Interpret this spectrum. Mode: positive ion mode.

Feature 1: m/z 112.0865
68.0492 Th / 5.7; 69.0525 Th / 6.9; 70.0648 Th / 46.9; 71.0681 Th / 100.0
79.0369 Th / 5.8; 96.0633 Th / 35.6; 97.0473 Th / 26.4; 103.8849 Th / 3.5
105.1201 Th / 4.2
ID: Ion formula C5H10N3+; adduct and structure open. This scan alone may not settle the call. Some main peaks are unassigned, so the spectrum may be mixed. Eluted at 283 s. Energy setting: 35.

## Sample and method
Sample origin: Homo sapiens
Acquired on: Obitrap ID-X Tribrid
Study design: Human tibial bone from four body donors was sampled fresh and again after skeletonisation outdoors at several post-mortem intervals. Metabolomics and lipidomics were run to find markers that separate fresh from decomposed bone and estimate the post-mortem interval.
Run details: method: HILIC, positive ESI, metabolomics; clinical group: deceased body donor; material: tibial bone; time: 2-10 days (fresh, pre-placement); decomposition stage: Fresh
Project: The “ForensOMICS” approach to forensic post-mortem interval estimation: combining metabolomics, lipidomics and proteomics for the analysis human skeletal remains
